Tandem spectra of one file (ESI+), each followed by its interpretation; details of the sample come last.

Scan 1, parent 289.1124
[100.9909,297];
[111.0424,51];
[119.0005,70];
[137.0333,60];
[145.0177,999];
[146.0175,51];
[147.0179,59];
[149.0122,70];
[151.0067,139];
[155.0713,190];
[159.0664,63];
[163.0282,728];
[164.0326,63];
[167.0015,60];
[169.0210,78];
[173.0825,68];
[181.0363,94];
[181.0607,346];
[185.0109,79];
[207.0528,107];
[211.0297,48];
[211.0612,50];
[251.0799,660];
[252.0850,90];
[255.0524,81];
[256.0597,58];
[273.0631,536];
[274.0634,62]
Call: Best ion formula, uncertain: C16H18ClN2O+. This scan alone may not settle the call. Some main peaks are unassigned, so the spectrum may be mixed. Observed at 4.8 min.

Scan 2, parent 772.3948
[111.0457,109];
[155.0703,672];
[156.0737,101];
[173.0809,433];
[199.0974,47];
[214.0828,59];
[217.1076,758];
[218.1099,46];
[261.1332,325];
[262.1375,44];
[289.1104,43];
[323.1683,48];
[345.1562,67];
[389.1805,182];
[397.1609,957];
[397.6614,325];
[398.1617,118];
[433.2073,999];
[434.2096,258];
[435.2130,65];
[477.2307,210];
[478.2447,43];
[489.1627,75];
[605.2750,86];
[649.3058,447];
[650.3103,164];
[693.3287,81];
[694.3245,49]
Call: Likely formula C34H58O18 ([M+NH4]+, ion C34H62NO18+). Observed at 5.6 min.
Peak formulas, by exact mass: 111.0457: C6H7O2+ | 155.0703: C8H11O3+ | 173.0809: C8H13O4+ | 199.0974: C10H15O4+ | 217.1076: C10H17O5+ | 261.1332: C12H21O6+ | 289.1104: C9H21O10+ | 323.1683: C14H27O8+ | 345.1562: C16H25O8+ | 389.1805: C18H29O9+ | 433.2073: C20H33O10+ | 477.2307: C22H37O11+ | 478.2447: C18H40NO13+ | 693.3287: C32H53O16+ loss of C2H9NO2 | 694.3245: C31H52NO16+ loss of C3H10O2

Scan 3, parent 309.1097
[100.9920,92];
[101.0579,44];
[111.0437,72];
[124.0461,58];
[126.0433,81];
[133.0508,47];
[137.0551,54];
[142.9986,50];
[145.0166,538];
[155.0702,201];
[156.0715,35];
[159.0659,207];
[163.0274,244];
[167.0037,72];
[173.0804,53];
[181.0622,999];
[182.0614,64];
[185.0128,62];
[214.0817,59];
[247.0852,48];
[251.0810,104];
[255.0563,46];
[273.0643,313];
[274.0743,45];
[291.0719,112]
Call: Tentative formulas, best first: C9H22N2NaO6S+, score 0.25; C14H17N2O6+, score 0.11. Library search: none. Observed at 5.5 min.

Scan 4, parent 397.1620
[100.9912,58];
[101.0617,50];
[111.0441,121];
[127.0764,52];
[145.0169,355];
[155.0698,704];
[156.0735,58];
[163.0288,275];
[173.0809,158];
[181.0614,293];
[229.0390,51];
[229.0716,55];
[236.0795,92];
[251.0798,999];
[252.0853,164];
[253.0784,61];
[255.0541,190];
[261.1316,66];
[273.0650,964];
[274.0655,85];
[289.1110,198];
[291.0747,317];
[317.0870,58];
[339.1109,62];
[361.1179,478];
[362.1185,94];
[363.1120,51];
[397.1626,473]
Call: No formula scored well. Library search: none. Observed at 5.6 min.

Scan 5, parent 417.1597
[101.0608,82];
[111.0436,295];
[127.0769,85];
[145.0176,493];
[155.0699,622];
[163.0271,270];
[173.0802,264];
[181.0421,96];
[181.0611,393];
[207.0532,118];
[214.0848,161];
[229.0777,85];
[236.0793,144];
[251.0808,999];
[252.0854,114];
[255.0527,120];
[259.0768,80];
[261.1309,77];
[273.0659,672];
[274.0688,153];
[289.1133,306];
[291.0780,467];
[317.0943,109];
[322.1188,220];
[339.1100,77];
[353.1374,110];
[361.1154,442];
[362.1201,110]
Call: Low-mass fragments fit 127.0769 C7H11O2+. Tentative formulas, best first: C20H25N4O4S+, score 0.19. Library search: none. Observed at 6.1 min.

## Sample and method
Organism listed for the study: Homo sapiens
Mass spectrometer: maXis
Preparation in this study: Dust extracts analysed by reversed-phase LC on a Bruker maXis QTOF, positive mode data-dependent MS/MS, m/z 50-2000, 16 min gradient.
Health: no asthma
Material: child mattress dust
Data set: Mattress Dust
Tags: asthma
